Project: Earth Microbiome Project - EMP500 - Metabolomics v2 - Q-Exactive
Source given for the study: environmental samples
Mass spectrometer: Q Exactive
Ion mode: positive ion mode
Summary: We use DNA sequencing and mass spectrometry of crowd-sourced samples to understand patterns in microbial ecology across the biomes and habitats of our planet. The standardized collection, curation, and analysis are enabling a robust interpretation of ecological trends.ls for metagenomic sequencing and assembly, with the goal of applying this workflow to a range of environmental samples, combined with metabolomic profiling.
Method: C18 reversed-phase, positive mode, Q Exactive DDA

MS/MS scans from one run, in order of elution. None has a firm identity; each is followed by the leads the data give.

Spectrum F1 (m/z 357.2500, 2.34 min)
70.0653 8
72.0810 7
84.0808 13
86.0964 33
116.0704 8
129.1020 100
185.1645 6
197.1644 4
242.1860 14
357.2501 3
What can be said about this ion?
Tentatively Lys-Leu-Pro, CC(C)CC(NC(=O)C(N)CCCCN)C(=O)N1CCCC1C(=O)O or a related isomer (C17H32N4O4, [M+H]+). Likely class: Carboxylic acids and derivatives.
Peaks:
70.0653 C4H8N+
72.0810 C4H10N+
84.0808 C5H10N+
86.0964 C5H12N+
116.0704 C5H10NO2+
129.1020 C6H13N2O+
185.1645 C10H21N2O+
242.1860 C12H24N3O2+
357.2501 C17H33N4O4+ (precursor)
Possible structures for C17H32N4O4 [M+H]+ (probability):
Lys-Leu-Pro, CC(C)CC(NC(=O)C(N)CCCCN)C(=O)N1CCCC1C(=O)O: 11%
Lys-Ile-Pro, CCC(C)C(NC(=O)C(N)CCCCN)C(=O)N1CCCC1C(=O)O: 11%
other: 78%

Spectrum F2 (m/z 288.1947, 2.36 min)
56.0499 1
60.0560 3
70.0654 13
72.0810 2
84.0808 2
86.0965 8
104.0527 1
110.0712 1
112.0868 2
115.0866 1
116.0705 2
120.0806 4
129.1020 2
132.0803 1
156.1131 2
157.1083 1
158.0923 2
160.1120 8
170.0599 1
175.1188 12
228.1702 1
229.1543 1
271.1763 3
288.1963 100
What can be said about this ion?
Small ions: 160.1120 C11H14N+, 132.0803 C9H10N+, 120.0806 C8H10N+, 116.0705 C5H10NO2+, 112.0868 C5H10N3+, 110.0712 C5H8N3+, 86.0965 C5H12N+, 84.0808 C5H10N+, 72.0810 C4H10N+, 70.0654 C4H8N+. Formula: undetermined. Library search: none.

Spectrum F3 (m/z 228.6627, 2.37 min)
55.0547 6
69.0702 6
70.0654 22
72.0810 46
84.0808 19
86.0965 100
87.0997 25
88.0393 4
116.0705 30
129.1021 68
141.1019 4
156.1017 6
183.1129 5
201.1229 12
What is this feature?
Formula: undetermined. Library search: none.

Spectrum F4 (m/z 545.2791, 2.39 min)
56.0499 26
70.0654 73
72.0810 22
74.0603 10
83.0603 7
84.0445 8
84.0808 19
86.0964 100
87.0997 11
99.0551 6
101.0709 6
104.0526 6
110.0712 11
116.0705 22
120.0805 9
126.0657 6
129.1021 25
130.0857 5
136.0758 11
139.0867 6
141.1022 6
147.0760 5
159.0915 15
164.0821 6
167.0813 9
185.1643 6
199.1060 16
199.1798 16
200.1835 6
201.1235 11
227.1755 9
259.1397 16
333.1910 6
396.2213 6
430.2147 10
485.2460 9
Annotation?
Small ions: 167.0813 C8H11N2O2+, 159.0915 C10H11N2+, 147.0760 C5H11N2O3+, 141.1022 C7H13N2O+, 139.0867 C7H11N2O+, 136.0758 C8H10NO+, 130.0857 C6H12NO2+, 129.1021 C6H13N2O+, 126.0657 C5H8N3O+, 120.0805 C8H10N+, 116.0705 C5H10NO2+, 110.0712 C5H8N3+, 101.0709 C4H9N2O+, 99.0551 C4H7N2O+, 86.0964 C5H12N+, 84.0808 C5H10N+, 84.0445 C4H6NO+, 83.0603 C4H7N2+, 74.0603 C3H8NO+, 72.0810 C4H10N+, 70.0654 C4H8N+, 56.0499 C3H6N+. Formula: undetermined. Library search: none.

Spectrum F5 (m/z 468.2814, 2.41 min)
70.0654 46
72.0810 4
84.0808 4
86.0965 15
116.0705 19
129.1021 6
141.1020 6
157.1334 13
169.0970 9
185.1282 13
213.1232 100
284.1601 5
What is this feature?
Ion formula probably C22H38N5O6+.
Peaks:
70.0654 C4H8N+
84.0808 C5H10N+
86.0965 C5H12N+
116.0705 C5H10NO2+
129.1021 C6H13N2O+
141.1020 C7H13N2O+
157.1334 C8H17N2O+
169.0970 C8H13N2O2+
185.1282 C9H17N2O2+
213.1232 C10H17N2O3+
284.1601 C13H22N3O4+
Possible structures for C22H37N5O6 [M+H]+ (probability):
CC(C)C(N)C(=O)N1CCCC1C(=O)NCC(=O)NC(C(=O)N1CCCC1C(=O)O)C(C)C: 10%
other: 90%

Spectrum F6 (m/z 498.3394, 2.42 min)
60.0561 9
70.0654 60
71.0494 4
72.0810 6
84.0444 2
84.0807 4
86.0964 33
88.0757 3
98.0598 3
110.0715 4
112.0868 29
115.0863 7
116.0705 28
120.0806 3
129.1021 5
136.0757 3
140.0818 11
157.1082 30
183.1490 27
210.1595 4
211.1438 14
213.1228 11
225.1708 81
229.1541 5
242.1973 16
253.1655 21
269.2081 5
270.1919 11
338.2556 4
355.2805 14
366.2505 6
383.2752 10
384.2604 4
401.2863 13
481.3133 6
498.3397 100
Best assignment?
Ion C23H44N7O5+, likely [M+H]+ of C23H43N7O5; structure open.
Peaks:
70.0654 C4H8N+
71.0494 C4H7O+
72.0810 C4H10N+
84.0807 C5H10N+
86.0964 C5H12N+
110.0715 C5H8N3+
112.0868 C5H10N3+
115.0863 C5H11N2O+
116.0705 C5H10NO2+
120.0806 C8H10N+
129.1021 C6H13N2O+
140.0818 C6H10N3O+
157.1082 C6H13N4O+
183.1490 C10H19N2O+
210.1595 C11H20N3O+
211.1438 C11H19N2O2+
213.1228 C10H17N2O3+
225.1708 C11H21N4O+
229.1541 C11H21N2O3+
242.1973 C11H24N5O+
253.1655 C12H21N4O2+
269.2081 C12H25N6O+
270.1919 C12H24N5O2+
338.2556 C17H32N5O2+
355.2805 C17H35N6O2+
366.2505 C18H32N5O3+
383.2752 C18H35N6O3+
384.2604 C18H34N5O4+
401.2863 C18H37N6O4+ (loss of C5H7NO)
481.3133 C23H41N6O5+ (loss of NH3)
498.3397 C23H44N7O5+ (precursor)
Possible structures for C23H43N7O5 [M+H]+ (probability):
CCC(C)C(NC(=O)C(N)CCCNC(=N)N)C(=O)NC(C(=O)N1CCCC1C(=O)O)C(C)CC (in silico): 4%
CCC(C)C(NC(=O)C(N)CCCNC(=N)N)C(=O)NC(CC(C)C)C(=O)N1CCCC1C(=O)O (in silico): 3%
CCC(C)C(NC(=O)C(CC(C)C)NC(=O)C(N)CCCNC(=N)N)C(=O)N1CCCC1C(=O)O (in silico): 3%
other: 90%

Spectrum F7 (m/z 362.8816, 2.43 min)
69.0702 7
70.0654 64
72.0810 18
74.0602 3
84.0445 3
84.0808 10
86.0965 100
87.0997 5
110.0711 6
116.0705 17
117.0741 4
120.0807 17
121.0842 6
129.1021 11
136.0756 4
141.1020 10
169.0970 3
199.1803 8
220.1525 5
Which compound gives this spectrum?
Small ions: 141.1020 C7H13N2O+, 129.1021 C6H13N2O+, 120.0807 C8H10N+, 116.0705 C5H10NO2+, 110.0711 C5H8N3+, 86.0965 C5H12N+, 84.0808 C5H10N+, 72.0810 C4H10N+, 70.0654 C4H8N+, 69.0702 C5H9+. Formula: undetermined. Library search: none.

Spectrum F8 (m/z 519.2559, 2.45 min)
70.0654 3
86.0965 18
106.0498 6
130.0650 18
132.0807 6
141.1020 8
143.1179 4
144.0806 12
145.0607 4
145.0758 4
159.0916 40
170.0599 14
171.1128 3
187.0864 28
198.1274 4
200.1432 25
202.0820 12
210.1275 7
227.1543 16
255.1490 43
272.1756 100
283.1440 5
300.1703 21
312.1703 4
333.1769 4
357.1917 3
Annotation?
Tentatively CCC(C)C(NC(=O)C(N)Cc1c[nH]c2ccccc12)C(=O)NCC(=O)NCC(=O)NC(CO)C(=O)O or a related isomer (C24H34N6O7, [M+H]+). Likely class: Polypeptides.
Peaks:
86.0965 C5H12N+
106.0498 C3H8NO3+
130.0650 C9H8N+
132.0807 C9H10N+
141.1020 C7H13N2O+
143.1179 C7H15N2O+
144.0806 C10H10N+
145.0607 C5H9N2O3+
145.0758 C9H9N2+
159.0916 C10H11N2+
170.0599 C11H8NO+
187.0864 C11H11N2O+
198.1274 C14H16N+
200.1432 C14H18N+
202.0820 C7H12N3O4+
210.1275 C15H16N+
227.1543 C15H19N2+
255.1490 C16H19N2O+
272.1756 C16H22N3O+
283.1440 C17H19N2O2+
300.1703 C17H22N3O2+
Possible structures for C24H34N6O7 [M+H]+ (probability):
CCC(C)C(NC(=O)C(N)Cc1c[nH]c2ccccc12)C(=O)NCC(=O)NCC(=O)NC(CO)C(=O)O: 34%
CC(C)CC(NC(=O)C(N)Cc1c[nH]c2ccccc12)C(=O)NCC(=O)NCC(=O)NC(CO)C(=O)O (in silico): 3%
other: 63%

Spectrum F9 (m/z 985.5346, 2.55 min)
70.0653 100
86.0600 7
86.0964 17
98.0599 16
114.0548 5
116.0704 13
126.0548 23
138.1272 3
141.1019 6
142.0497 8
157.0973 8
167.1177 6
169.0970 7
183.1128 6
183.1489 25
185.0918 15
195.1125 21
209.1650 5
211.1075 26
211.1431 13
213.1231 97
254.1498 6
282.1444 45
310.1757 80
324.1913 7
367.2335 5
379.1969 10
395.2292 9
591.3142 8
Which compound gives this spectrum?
Small ions: 169.0970 C8H13N2O2+, 167.1177 C9H15N2O+, 157.0973 C7H13N2O2+, 142.0497 C6H8NO3+, 141.1019 C7H13N2O+, 126.0548 C6H8NO2+, 116.0704 C5H10NO2+, 114.0548 C5H8NO2+, 98.0599 C5H8NO+, 86.0964 C5H12N+, 86.0600 C4H8NO+, 70.0653 C4H8N+. Formula: undetermined. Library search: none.

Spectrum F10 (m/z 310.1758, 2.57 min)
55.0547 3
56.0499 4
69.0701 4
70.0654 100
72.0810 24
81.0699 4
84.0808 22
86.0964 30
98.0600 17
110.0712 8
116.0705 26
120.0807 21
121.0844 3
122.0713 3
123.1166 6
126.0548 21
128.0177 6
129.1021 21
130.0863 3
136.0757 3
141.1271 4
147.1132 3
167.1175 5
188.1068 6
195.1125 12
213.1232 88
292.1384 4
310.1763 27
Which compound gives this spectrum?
Tentatively Pro-Pro-Pro, O=C(O)C1CCCN1C(=O)C1CCCN1C(=O)C1CCCN1 or a related isomer (C15H23N3O4, [M+H]+). Likely class: Polypeptides.
Peaks:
70.0654 C4H8N+
72.0810 C4H10N+
84.0808 C5H10N+
86.0964 C5H12N+
98.0600 C5H8NO+
110.0712 C5H8N3+
116.0705 C5H10NO2+
120.0807 C8H10N+
123.1166 C9H15+
126.0548 C6H8NO2+
129.1021 C6H13N2O+
167.1175 C9H15N2O+
188.1068 C12H14NO+
195.1125 C10H15N2O2+
213.1232 C10H17N2O3+ (loss of C5H7NO)
310.1763 C15H24N3O4+ (precursor)
Possible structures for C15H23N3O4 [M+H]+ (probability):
Pro-Pro-Pro, O=C(O)C1CCCN1C(=O)C1CCCN1C(=O)C1CCCN1: 35%
other: 65%

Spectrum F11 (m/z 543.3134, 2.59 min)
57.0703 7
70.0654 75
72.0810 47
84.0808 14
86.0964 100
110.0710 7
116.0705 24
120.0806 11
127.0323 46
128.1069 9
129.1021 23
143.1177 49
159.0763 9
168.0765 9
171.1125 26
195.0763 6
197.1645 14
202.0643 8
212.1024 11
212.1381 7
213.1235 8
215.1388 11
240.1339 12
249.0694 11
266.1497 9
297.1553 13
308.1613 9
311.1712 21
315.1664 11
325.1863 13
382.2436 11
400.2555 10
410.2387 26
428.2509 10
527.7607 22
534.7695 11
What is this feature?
Ion formula probably C24H43N6O8+. The call may need more than this one scan.
Peaks:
57.0703 C4H9+
70.0654 C4H8N+
72.0810 C4H10N+
84.0808 C5H10N+
86.0964 C5H12N+
110.0710 C5H8N3+
116.0705 C5H10NO2+
120.0806 C8H10N+
128.1069 C7H14NO+
129.1021 C6H13N2O+
143.1177 C7H15N2O+
159.0763 C6H11N2O3+
168.0765 C7H10N3O2+
171.1125 C8H15N2O2+
195.0763 C9H11N2O3+
197.1645 C11H21N2O+
202.0643 C15H8N+
212.1024 C9H14N3O3+
213.1235 C10H17N2O3+
215.1388 C10H19N2O3+
240.1339 C11H18N3O3+
266.1497 C13H20N3O3+
297.1553 C13H21N4O4+
311.1712 C14H23N4O4+
315.1664 C13H23N4O5+
400.2555 C18H34N5O5+
410.2387 C19H32N5O5+
428.2509 C19H34N5O6+

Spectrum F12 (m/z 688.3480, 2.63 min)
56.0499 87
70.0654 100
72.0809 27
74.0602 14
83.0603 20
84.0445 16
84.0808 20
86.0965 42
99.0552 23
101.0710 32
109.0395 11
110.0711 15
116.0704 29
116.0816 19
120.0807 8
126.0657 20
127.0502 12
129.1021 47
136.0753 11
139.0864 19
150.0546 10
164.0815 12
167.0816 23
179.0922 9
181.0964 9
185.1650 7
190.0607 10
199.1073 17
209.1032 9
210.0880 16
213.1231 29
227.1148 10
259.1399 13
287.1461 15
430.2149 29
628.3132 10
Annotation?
Small ions: 167.0816 C8H11N2O2+, 139.0864 C7H11N2O+, 136.0753 C8H10NO+, 129.1021 C6H13N2O+, 127.0502 C5H7N2O2+, 126.0657 C5H8N3O+, 120.0807 C8H10N+, 116.0816 C4H10N3O+, 116.0704 C5H10NO2+, 110.0711 C5H8N3+, 109.0395 C5H5N2O+, 101.0710 C4H9N2O+, 99.0552 C4H7N2O+, 86.0965 C5H12N+, 84.0808 C5H10N+, 84.0445 C4H6NO+, 83.0603 C4H7N2+, 74.0602 C3H8NO+, 72.0809 C4H10N+, 70.0654 C4H8N+, 56.0499 C3H6N+. Formula: undetermined. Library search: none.

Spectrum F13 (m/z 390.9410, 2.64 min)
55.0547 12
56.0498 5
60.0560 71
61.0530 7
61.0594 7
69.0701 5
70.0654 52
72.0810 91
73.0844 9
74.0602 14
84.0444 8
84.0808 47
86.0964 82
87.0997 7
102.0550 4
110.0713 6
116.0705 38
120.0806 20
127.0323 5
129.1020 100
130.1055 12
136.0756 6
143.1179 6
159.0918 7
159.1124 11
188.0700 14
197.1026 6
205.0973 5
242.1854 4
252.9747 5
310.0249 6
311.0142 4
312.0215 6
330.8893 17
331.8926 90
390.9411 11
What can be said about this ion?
Small ions: 159.1124 C7H15N2O2+, 159.0918 C10H11N2+, 143.1179 C7H15N2O+, 136.0756 C8H10NO+, 129.1020 C6H13N2O+, 120.0806 C8H10N+, 116.0705 C5H10NO2+, 110.0713 C5H8N3+, 86.0964 C5H12N+, 84.0808 C5H10N+, 84.0444 C4H6NO+, 74.0602 C3H8NO+, 72.0810 C4H10N+, 70.0654 C4H8N+, 69.0701 C5H9+, 55.0547 C4H7+. Formula: undetermined. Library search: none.

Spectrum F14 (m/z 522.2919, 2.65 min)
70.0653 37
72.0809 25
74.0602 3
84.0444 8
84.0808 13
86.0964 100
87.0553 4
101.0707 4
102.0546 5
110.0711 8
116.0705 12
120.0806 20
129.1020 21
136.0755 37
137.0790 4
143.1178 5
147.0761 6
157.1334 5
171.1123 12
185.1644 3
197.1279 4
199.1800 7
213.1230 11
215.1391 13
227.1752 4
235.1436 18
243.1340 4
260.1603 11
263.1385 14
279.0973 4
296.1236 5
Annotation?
Ion formula probably C25H40N5O7+.
Peaks:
70.0653 C4H8N+
72.0809 C4H10N+
84.0444 C4H6NO+
84.0808 C5H10N+
86.0964 C5H12N+
102.0546 C4H8NO2+
110.0711 C5H8N3+
116.0705 C5H10NO2+
120.0806 C8H10N+
129.1020 C6H13N2O+
136.0755 C8H10NO+
143.1178 C7H15N2O+
147.0761 C5H11N2O3+
157.1334 C8H17N2O+
171.1123 C8H15N2O2+
197.1279 C10H17N2O2+
199.1800 C11H23N2O+
213.1230 C10H17N2O3+
215.1391 C10H19N2O3+
235.1436 C13H19N2O2+
260.1603 C11H22N3O4+
263.1385 C14H19N2O3+
296.1236 C13H18N3O5+

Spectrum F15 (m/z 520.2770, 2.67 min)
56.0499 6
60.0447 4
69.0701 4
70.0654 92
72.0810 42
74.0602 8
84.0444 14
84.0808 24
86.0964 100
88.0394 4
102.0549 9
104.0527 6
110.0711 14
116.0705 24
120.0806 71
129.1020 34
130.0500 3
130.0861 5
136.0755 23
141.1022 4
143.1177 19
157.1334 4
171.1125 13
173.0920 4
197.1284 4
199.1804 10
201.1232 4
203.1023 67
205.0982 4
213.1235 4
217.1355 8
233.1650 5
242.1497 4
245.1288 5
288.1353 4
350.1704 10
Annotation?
Ion C25H38N5O7+, likely [M+H]+ of C25H37N5O7; structure open.
Peaks:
56.0499 C3H6N+
70.0654 C4H8N+
72.0810 C4H10N+
74.0602 C3H8NO+
84.0444 C4H6NO+
84.0808 C5H10N+
86.0964 C5H12N+
102.0549 C4H8NO2+
110.0711 C5H8N3+
116.0705 C5H10NO2+
120.0806 C8H10N+
129.1020 C6H13N2O+
130.0861 C6H12NO2+
136.0755 C8H10NO+
143.1177 C7H15N2O+
157.1334 C8H17N2O+
171.1125 C8H15N2O2+
199.1804 C11H23N2O+
201.1232 C9H17N2O3+
203.1023 C8H15N2O4+
233.1650 C14H21N2O+
245.1288 C14H17N2O2+
350.1704 C17H24N3O5+
